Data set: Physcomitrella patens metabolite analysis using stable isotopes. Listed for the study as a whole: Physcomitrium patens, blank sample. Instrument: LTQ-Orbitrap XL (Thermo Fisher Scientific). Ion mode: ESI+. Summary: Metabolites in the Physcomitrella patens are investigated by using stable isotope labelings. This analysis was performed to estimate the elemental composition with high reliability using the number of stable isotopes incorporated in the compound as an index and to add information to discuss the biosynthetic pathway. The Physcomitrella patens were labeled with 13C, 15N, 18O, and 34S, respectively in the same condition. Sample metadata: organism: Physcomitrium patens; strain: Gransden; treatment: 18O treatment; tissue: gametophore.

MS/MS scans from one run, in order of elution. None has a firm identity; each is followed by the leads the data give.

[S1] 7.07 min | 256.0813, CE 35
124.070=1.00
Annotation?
The ion is C11H14NO6+. This scan alone may not settle the call. Some main peaks are unassigned, so the spectrum may be mixed.

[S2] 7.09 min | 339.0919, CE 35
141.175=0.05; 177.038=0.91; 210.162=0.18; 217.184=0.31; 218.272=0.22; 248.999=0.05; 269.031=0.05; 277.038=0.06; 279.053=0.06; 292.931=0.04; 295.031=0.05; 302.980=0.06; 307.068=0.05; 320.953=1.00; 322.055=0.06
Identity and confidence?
Best ion formula, uncertain: C12H19O11+. Some main peaks are unassigned, so the spectrum may be mixed.

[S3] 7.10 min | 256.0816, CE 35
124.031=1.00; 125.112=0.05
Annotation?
The ion is C11H14NO6+. This scan alone may not settle the call. (p = 0.91)

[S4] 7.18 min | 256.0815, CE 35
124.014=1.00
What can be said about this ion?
The ion is C11H14NO6+. This scan alone may not settle the call. (p = 0.91)

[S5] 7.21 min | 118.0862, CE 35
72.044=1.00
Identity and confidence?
Best ion formula, uncertain: C5H12NO2+. This scan alone may not settle the call. (p = 0.86).
Peak formulas, by exact mass: 72.044 C3H6NO+ (C2H6O lost)

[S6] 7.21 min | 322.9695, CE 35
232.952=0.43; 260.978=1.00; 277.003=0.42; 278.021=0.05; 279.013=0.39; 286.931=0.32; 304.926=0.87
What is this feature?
Likely inorganic or metal-containing ion. This scan alone may not settle the call. (p = 0.78)

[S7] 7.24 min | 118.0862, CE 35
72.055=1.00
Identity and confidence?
Best ion formula, uncertain: C5H12NO2+. Some main peaks are unassigned, so the spectrum may be mixed.

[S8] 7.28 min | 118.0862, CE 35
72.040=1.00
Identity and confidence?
Best ion formula, uncertain: C5H12NO2+. This scan alone may not settle the call. Some main peaks are unassigned, so the spectrum may be mixed.

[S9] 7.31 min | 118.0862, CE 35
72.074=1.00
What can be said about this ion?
Best ion formula, uncertain: C5H12NO2+. This scan alone may not settle the call. Some main peaks are unassigned, so the spectrum may be mixed.

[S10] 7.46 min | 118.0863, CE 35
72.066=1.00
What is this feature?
Best ion formula, uncertain: C5H12NO2+. This scan alone may not settle the call. Some main peaks are unassigned, so the spectrum may be mixed.

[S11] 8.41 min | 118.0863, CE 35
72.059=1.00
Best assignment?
The ion is C5H12NO2+. This scan alone may not settle the call. Some main peaks are unassigned, so the spectrum may be mixed.

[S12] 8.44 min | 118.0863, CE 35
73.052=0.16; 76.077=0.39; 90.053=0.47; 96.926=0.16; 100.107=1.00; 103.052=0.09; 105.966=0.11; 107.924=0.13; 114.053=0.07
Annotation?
The ion is C5H12NO2+. This scan alone may not settle the call. Some main peaks are unassigned, so the spectrum may be mixed.

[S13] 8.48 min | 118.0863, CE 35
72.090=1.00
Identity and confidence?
The ion is C5H12NO2+. This scan alone may not settle the call. Some main peaks are unassigned, so the spectrum may be mixed.

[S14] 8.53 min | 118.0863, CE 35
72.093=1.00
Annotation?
Best ion formula, uncertain: C5H12NO2+. This scan alone may not settle the call.

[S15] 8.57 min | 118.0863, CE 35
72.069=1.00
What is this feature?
Best ion formula, uncertain: C5H12NO2+. This scan alone may not settle the call. Some main peaks are unassigned, so the spectrum may be mixed.

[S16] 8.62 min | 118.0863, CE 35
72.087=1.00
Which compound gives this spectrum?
Best ion formula, uncertain: C5H12NO2+. Some main peaks are unassigned, so the spectrum may be mixed.

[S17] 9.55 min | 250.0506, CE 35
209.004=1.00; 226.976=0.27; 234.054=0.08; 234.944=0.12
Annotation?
Likely inorganic or metal-containing ion. This scan alone may not settle the call. (p = 0.78)

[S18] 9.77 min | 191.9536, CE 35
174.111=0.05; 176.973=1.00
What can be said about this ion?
Likely inorganic or metal-containing ion. (p = 0.65)

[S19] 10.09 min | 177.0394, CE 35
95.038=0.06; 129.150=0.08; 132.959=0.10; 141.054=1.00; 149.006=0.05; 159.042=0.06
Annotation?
Best ion formula, uncertain: C6H9O6+. This scan alone may not settle the call. Some main peaks are unassigned, so the spectrum may be mixed.
